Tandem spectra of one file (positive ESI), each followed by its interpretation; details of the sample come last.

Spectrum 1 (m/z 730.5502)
244.2046 11 C17H26N+
292.2826 13
310.2942 18
311.2991 6
518.4909 8 C34H64NO2+
536.5011 100 C34H66NO3+ (loss of C6H10O7)
537.5045 40
538.5072 7
551.4814 5 C38H63O2+ (loss of C2H13NO8)
554.5123 24 C34H68NO4+ (loss of C6H8O6)
555.5158 11
686.4416 6
727.5184 16
728.5181 6
Which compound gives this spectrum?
Likely formula C40H75NO10 ([M+H]+, ion C40H76NO10+). Eluted at 6.7 min.
Structure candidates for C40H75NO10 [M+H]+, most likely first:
30% CCCCCCC=CCCCCCCCCCC(O)C(COC1OC(C(=O)O)C(O)C(O)C1O)NC(=O)C(O)CCCCCCCCCCCC
70% other

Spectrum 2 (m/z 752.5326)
270.2248 1
292.2836 3
310.2951 6
328.3071 1
544.5072 2
562.5173 22
563.5211 4
576.4951 27 C34H67NNaO4+ (loss of C6H8O6)
577.4980 12
578.4991 2
580.5294 5
581.5261 1 C38H70NaO2+ (loss of C2H5NO8)
749.4991 8
750.5054 3
752.5326 100 C40H75NNaO10+ (precursor)
Identity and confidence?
[M+Na]+ of C40H75NO10; a weak lead is CCCCCC=CCCCCCCCCCC(O)C(COC1OC(C(=O)O)C(O)C(O)C1O)NC(=O)C(O)CCCCCCCCCCCCC or something close to it. This ion alone may not settle the call. Eluted at 6.8 min.

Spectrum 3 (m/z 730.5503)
244.2051 15 C17H26N+
292.2825 14
293.2875 4
310.2943 22
311.2974 5
518.4900 10 C34H64NO2+
536.5019 100 C34H66NO3+ (loss of C6H10O7)
537.5049 40
538.5065 7
551.4802 7 C38H63O2+ (loss of C2H13NO8)
554.5125 28 C34H68NO4+ (loss of C6H8O6)
555.5163 10
686.4380 9
727.5186 26
728.5223 9
What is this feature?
Likely formula C40H75NO10 ([M+H]+, ion C40H76NO10+). Eluted at 6.8 min.
Structure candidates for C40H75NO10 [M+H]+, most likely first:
30% CCCCCCC=CCCCCCCCCCC(O)C(COC1OC(C(=O)O)C(O)C(O)C1O)NC(=O)C(O)CCCCCCCCCCCC
70% other

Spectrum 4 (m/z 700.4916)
120.9266 27
177.9939 16
266.2632 7
284.2763 11
401.1974 7
506.4879 11
507.4896 5
510.4832 36
511.4864 5
523.4687 100
524.4710 37
525.4717 8
528.4979 11 C32H66NO4+ (loss of C4H6NaO4P)
545.4517 65
546.4537 28
643.4308 81 C33H65NaO8P+ (loss of C3H7N)
644.4342 27
700.4899 22 C36H72NNaO8P+ (precursor)
Identity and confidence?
Likely formula C36H72NO8P ([M+Na]+, ion C36H72NNaO8P+). Eluted at 6.8 min.
Structure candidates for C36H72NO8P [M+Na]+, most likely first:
30% CCCCCCCCCCCCCCC(=O)OCC(COP(=O)(O)OCCNC)OC(=O)CCCCCCCCCCCCCC
6% CCCCCCCCCCCCCCCC(=O)OC(COC(=O)CCCCCCCCCCCCC)COP(=O)(O)OCCNC
6% CCCCCCCCCCCCCCCC(=O)OCC(COP(=O)(O)OCCNC)OC(=O)CCCCCCCCCCCCC
3% CCCCCCCCCCCCCCC(=O)OCC(COP(=O)(O)OCCCN)OC(=O)CCCCCCCCCCCCCC
55% other

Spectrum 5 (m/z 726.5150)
163.9764 8
244.2063 11 C17H26N+
292.2831 9
310.2959 20
337.0907 6
518.4940 10
536.5020 96
537.5045 14
550.4805 30 C32H65NNaO4+ (loss of C6H8O6)
551.4822 11
554.5126 21 C34H68NO4+ (loss of C4H5NaO6)
563.5039 4
685.4368 43
686.4409 22
687.4427 6
723.4833 9
723.5216 6
726.5158 100 C38H73NNaO10+ (precursor)
Which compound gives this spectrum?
Likely formula C38H73NO10 ([M+Na]+, ion C38H73NNaO10+). A better scan would help confirm this. Eluted at 6.8 min.
Structure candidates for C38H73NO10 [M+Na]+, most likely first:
24% Alpha-Galactouronosylceramide II, CCCCCCCCCCCCCCCC(O)C(COC1OC(C(=O)O)C(O)C(O)C1O)NC(=O)C(O)CCCCCCCCCCCC
5% CCCCCCCCCCCCCCC(O)C(O)C(COC1OC(C(=O)O)C(O)C(O)C1O)NC(=O)CCCCCCCCCCCCC (in silico)
71% other

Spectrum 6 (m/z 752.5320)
163.9757 1
292.2831 1
310.2961 1
562.5195 6
563.5226 2
576.4952 28 C34H67NNaO4+ (loss of C6H8O6)
577.4972 13
578.5009 2
580.5261 2
749.5012 5
750.5046 2
752.5323 100 C40H75NNaO10+ (precursor)
What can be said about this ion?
Likely formula C40H75NO10 ([M+Na]+, ion C40H75NNaO10+). This ion alone may not settle the call. Eluted at 6.8 min.

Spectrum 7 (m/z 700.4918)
120.9262 31
123.0772 6 C6H12NaO+
177.9952 17
401.1974 9
419.2074 6
506.4889 16
510.4859 22 C32H64NO3+ (loss of C4H8NaO5P)
511.4834 5 C34H64NaO+ (loss of C2H8NO7P)
523.4689 100
524.4720 32
525.4786 10
528.4930 6
545.4524 87
546.4548 31
563.5023 6 C34H68NaO4+ (loss of C2H4NO4P)
643.4323 74 C33H65NaO8P+ (loss of C3H7N)
644.4322 31
700.4893 26 C36H72NNaO8P+ (precursor)
What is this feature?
Likely formula C36H72NO8P ([M+Na]+, ion C36H72NNaO8P+). Eluted at 6.8 min.
Structure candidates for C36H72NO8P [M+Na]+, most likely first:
30% CCCCCCCCCCCCCCC(=O)OCC(COP(=O)(O)OCCNC)OC(=O)CCCCCCCCCCCCCC
6% CCCCCCCCCCCCCCCC(=O)OC(COC(=O)CCCCCCCCCCCCC)COP(=O)(O)OCCNC
6% CCCCCCCCCCCCCCCC(=O)OCC(COP(=O)(O)OCCNC)OC(=O)CCCCCCCCCCCCC
3% CCCCCCCCCCCCCCC(=O)OCC(COP(=O)(O)OCCCN)OC(=O)CCCCCCCCCCCCCC
55% other

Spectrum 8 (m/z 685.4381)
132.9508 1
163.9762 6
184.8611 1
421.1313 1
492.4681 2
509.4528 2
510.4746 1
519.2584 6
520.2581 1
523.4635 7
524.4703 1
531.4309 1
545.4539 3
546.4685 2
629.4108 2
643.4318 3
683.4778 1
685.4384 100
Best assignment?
Ion formula probably C42H63NaO4P+. This ion alone may not settle the call. Eluted at 6.8 min.

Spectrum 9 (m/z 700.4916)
120.9256 34
177.9934 18
284.2760 7
401.1952 10
419.2076 8
506.4897 23
507.4873 8
510.4842 16
523.4684 100
524.4737 42
525.4713 8
545.4517 71
546.4531 31
547.4615 6
563.4990 5 C34H68NaO4+ (loss of C2H4NO4P)
643.4315 74 C33H65NaO8P+ (loss of C3H7N)
644.4370 34
700.4912 30 C36H72NNaO8P+ (precursor)
Which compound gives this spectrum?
Likely formula C36H72NO8P ([M+Na]+, ion C36H72NNaO8P+). Eluted at 6.8 min.
Structure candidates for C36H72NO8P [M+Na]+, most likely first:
30% CCCCCCCCCCCCCCC(=O)OCC(COP(=O)(O)OCCNC)OC(=O)CCCCCCCCCCCCCC
6% CCCCCCCCCCCCCCCC(=O)OC(COC(=O)CCCCCCCCCCCCC)COP(=O)(O)OCCNC
6% CCCCCCCCCCCCCCCC(=O)OCC(COP(=O)(O)OCCNC)OC(=O)CCCCCCCCCCCCC
3% CCCCCCCCCCCCCCC(=O)OCC(COP(=O)(O)OCCCN)OC(=O)CCCCCCCCCCCCCC
55% other

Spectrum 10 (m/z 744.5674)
244.2045 13 C17H26N+
306.2988 14
307.3022 5
324.3116 23
325.3128 4
532.5057 11 C35H66NO2+
533.5097 4
550.5167 100 C35H68NO3+ (loss of C6H10O7)
551.5206 45
552.5231 9
568.5289 30 C35H70NO4+ (loss of C6H8O6)
569.5326 14
Annotation?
Ion formula probably C41H78NO10+. Eluted at 6.9 min.

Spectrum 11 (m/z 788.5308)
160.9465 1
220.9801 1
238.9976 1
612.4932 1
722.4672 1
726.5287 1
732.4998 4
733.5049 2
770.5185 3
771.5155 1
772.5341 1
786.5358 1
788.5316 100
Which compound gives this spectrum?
Losses from the precursor: H2O to 770.5185, C6H8O6 to 612.4932. No formula scored well. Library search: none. Eluted at 6.9 min.

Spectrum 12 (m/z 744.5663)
244.2048 15 C17H26N+
306.2984 14
324.3116 24
325.3152 5
532.5064 9 C35H66NO2+
550.5170 100 C35H68NO3+ (loss of C6H10O7)
551.5207 41
552.5226 8
568.5277 26 C35H70NO4+ (loss of C6H8O6)
569.5330 12
What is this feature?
Ion formula probably C41H78NO10+. Eluted at 6.9 min.

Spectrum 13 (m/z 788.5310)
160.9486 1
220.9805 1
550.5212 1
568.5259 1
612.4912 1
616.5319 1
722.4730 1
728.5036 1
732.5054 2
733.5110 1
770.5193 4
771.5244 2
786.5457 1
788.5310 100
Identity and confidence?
Losses from the precursor: H2O to 770.5193, C2H4O2 to 728.5036. No formula scored well. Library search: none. Eluted at 6.9 min.

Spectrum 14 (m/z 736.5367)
560.4991 34 C34H67NNaO3+ (loss of C6H8O6)
561.5021 13
562.5051 2
733.5056 6
734.5118 2
736.5367 100 C40H75NNaO9+ (precursor)
What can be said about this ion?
Ion formula probably C40H75NNaO9+. This ion alone may not settle the call. Eluted at 7.0 min.

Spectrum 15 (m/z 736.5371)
560.4991 37 C34H67NNaO3+ (loss of C6H8O6)
561.5024 14
562.5065 3
733.5063 6
734.5128 2
736.5372 100 C40H75NNaO9+ (precursor)
What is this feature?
Ion formula probably C40H75NNaO9+. This ion alone may not settle the call. Eluted at 7.0 min.

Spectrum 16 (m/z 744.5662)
244.2066 13 C17H26N+
306.3005 13
324.3114 21
325.3134 6
532.5048 11 C35H66NO2+
547.5245 6 C40H67+ (loss of CH11NO10)
550.5178 100 C35H68NO3+ (loss of C6H10O7)
551.5217 37
552.5215 8
568.5302 27 C35H70NO4+ (loss of C6H8O6)
569.5315 11
Which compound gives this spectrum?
Ion formula probably C41H78NO10+. Eluted at 7.0 min.

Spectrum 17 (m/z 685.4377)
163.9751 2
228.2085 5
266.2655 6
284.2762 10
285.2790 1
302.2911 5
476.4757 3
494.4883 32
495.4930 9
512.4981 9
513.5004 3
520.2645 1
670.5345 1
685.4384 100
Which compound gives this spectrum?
Ion formula probably C42H63NaO4P+. This ion alone may not settle the call. Eluted at 7.0 min.

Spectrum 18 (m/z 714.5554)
228.2086 12
284.2775 8
292.2820 12
293.2852 4
310.2951 28
311.3000 4
328.3079 10
502.4947 5 C34H64NO+
520.5056 100 C34H66NO2+ (loss of C6H10O7)
521.5095 37
522.5140 7
535.4839 18 C38H63O+ (loss of C2H13NO8)
536.4900 5
538.5162 28 C34H68NO3+ (loss of C6H8O6)
539.5193 14
711.5247 49
712.5238 13
Which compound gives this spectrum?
Ion formula probably C40H76NO9+. Eluted at 7.0 min.

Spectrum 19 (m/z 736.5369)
120.9242 2
163.9768 2
292.2845 3
310.2932 3
539.5203 2
546.5212 14
547.5308 2
560.5001 33 C34H67NNaO3+ (loss of C6H8O6)
561.5027 12
562.5079 3
564.5336 3
597.4705 1
715.5001 1
732.5009 2
733.5079 25
734.5035 7
736.5375 100 C40H75NNaO9+ (precursor)
Identity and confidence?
Ion formula probably C40H75NNaO9+. This ion alone may not settle the call. Eluted at 7.0 min.

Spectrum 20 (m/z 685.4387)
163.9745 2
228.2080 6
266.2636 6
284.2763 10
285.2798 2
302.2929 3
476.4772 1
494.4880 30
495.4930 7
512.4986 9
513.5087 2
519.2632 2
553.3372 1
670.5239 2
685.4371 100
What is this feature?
Ion formula probably C42H63NaO4P+. This ion alone may not settle the call. Eluted at 7.1 min.

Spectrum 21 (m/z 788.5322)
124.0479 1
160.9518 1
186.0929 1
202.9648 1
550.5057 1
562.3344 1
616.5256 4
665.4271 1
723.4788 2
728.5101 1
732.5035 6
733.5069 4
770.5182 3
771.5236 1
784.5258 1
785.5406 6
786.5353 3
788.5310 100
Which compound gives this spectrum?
Losses from the precursor: H2O to 770.5182, C2H4O2 to 728.5101. No formula scored well. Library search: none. Eluted at 7.1 min.

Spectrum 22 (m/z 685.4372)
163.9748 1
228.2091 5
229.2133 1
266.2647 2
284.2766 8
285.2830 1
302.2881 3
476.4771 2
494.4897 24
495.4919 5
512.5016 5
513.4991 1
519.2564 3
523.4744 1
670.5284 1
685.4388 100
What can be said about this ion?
Ion formula probably C42H63NaO4P+. This ion alone may not settle the call. Eluted at 7.1 min.

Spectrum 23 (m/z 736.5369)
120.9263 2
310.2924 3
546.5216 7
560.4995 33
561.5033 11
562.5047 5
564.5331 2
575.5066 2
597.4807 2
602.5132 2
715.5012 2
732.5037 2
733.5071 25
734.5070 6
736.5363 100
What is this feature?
Ion formula probably C40H75NNaO9+. This ion alone may not settle the call. Eluted at 7.1 min.

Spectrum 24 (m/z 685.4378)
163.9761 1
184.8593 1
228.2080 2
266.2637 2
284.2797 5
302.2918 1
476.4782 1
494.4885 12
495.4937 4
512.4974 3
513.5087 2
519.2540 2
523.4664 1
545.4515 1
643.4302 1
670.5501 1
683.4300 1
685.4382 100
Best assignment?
Ion formula probably C42H63NaO4P+. This ion alone may not settle the call. Eluted at 7.1 min.

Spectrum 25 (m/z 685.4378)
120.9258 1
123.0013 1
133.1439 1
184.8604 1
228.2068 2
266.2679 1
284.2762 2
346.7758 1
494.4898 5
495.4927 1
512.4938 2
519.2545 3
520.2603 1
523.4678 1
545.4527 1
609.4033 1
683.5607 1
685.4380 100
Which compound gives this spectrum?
Ion formula probably C42H63NaO4P+. This ion alone may not settle the call. Eluted at 7.1 min.

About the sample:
Organism or sample type: Xenorhabdus hominickii
Acquired on: impact HD
Extract: water
Medium: DSMZ medium 1
Strain: DSM 17903
Setting: growth temperature 30 C
Title: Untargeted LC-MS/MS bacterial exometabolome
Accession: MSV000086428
